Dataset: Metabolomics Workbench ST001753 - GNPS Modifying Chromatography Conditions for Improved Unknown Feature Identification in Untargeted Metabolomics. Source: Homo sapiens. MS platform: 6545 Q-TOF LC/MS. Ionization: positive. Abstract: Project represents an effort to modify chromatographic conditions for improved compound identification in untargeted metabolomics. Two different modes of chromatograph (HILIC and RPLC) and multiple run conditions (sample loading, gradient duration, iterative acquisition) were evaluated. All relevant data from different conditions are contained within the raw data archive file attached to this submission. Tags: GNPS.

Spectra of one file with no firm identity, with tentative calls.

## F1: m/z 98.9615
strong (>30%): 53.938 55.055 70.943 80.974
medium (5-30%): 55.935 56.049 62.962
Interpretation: Likely inorganic or metal-containing ion. (p = 0.80)

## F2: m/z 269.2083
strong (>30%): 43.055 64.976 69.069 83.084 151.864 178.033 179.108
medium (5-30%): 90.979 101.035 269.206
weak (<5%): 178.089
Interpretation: Small ions: 43.055 C3H7+. No formula scored well. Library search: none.

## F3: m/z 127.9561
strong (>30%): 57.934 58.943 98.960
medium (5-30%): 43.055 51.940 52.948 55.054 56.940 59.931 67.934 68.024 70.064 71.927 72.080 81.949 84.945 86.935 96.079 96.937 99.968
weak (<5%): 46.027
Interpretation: Likely inorganic or metal-containing ion. (p = 0.80)

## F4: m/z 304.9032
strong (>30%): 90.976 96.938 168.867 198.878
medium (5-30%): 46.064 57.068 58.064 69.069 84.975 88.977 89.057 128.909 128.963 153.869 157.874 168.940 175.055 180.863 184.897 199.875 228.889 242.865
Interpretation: Likely inorganic or metal-containing ion. (p = 0.80)

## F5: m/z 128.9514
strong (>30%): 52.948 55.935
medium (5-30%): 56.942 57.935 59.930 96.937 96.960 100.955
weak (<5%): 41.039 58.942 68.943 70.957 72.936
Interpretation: Likely inorganic or metal-containing ion. (p = 0.80)

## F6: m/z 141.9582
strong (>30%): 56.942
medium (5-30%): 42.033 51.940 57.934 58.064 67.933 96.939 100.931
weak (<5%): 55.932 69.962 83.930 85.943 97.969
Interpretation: Likely inorganic or metal-containing ion. (p = 0.80)

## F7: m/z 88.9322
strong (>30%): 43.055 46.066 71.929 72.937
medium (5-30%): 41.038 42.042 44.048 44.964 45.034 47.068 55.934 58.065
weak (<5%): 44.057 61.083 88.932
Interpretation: Probably not a sample metabolite as such: iron adduct ion, FeHO2+. (p = 0.97)

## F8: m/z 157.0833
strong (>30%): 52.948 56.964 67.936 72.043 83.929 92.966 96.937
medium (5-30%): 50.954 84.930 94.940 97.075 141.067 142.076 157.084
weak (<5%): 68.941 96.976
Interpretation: Likely inorganic or metal-containing ion. (p = 0.80)

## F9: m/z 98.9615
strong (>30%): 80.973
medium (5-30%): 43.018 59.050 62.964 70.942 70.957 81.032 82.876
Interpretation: Likely inorganic or metal-containing ion. (p = 0.80)

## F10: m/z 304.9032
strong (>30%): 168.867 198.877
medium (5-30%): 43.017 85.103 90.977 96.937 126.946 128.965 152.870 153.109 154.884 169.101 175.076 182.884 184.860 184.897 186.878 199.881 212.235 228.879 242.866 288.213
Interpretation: Likely inorganic or metal-containing ion. (p = 0.80)

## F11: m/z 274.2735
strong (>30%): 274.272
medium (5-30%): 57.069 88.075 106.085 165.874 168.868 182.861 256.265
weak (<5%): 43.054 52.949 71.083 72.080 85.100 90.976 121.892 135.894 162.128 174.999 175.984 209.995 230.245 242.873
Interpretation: The ion is C16H36NO2+.

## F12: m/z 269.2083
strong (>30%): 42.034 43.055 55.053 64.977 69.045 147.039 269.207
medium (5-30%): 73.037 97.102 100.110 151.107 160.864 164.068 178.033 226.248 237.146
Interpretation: Small ions: 151.107 C5H15N2O3+, 69.045 C3H5N2+, 42.034 C2H4N+. No formula scored well. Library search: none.

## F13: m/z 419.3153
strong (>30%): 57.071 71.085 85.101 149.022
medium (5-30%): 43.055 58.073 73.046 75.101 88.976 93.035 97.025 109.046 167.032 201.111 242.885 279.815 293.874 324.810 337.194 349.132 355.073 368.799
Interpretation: Tentative composition C26H43O4+. The call may need more than this one scan. (p = 0.75).
Fragment ions: m/z 43.055 C3H7+ | m/z 71.085 C5H11+ | m/z 85.101 C6H13+ | m/z 149.022 C8H5O3+ | m/z 201.111 C10H17O4+

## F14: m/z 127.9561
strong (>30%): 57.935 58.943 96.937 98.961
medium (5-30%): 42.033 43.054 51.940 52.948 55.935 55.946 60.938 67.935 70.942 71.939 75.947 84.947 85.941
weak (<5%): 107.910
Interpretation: Likely inorganic or metal-containing ion. (p = 0.80)

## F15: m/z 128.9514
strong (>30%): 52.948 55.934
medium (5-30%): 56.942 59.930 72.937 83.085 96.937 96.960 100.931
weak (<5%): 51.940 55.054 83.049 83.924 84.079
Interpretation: Likely inorganic or metal-containing ion. (p = 0.80)
